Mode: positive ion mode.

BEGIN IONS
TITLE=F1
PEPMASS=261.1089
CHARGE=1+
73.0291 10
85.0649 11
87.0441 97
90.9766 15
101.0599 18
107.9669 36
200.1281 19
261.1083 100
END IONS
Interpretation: Small ions: 87.0441 C4H7O2+, 73.0291 C3H5O2+. tR 7.1 min.

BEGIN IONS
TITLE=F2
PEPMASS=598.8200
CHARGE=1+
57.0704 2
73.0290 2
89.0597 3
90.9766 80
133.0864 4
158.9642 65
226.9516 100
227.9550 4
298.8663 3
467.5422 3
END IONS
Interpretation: Reads as inorganic or metal-containing ion. Confidence 0.80. tR 7.6 min.

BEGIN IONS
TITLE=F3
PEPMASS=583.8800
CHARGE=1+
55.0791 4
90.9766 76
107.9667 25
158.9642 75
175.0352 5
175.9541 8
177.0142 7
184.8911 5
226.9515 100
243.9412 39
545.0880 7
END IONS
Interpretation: Reads as inorganic or metal-containing ion. Confidence 0.80. tR 7.5 min.

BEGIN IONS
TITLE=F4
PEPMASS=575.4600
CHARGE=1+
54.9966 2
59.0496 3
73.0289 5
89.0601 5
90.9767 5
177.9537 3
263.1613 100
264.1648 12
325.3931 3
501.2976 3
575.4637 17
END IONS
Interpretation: Small ions: 89.0601 C4H9O2+, 73.0289 C3H5O2+. tR 7.0 min.

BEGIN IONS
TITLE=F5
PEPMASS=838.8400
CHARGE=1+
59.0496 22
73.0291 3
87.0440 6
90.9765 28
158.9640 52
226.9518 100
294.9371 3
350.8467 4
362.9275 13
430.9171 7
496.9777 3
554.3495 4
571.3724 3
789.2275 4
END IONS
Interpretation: Small ions: 87.0440 C4H7O2+, 59.0496 C3H7O+. tR 7.4 min.

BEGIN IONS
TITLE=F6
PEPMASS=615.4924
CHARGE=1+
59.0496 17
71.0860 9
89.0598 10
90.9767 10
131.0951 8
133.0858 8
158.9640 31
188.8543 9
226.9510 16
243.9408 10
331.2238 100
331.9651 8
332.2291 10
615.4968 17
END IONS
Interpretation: Small ions: 89.0598 C4H9O2+, 71.0860 C5H11+, 59.0496 C3H7O+. tR 7.3 min.

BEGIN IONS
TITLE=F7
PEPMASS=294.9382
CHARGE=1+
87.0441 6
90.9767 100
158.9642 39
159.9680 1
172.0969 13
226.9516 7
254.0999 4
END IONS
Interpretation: Reads as inorganic or metal-containing ion. Confidence 0.80. tR 7.6 min.

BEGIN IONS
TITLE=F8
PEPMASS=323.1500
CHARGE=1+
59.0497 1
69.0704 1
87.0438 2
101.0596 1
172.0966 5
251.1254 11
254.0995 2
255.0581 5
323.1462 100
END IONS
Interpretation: Small ions: 87.0438 C4H7O2+, 69.0704 C5H9+, 59.0497 C3H7O+. tR 7.2 min.

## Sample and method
Species: Homo sapiens
Instrument: Q Exactive
Method: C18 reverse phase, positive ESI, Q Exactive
Material: oral cavity swab
Time: day 6
Extract: ethanol-water (9:1)
Keywords: SEED, untargeted metabolomics, fecal
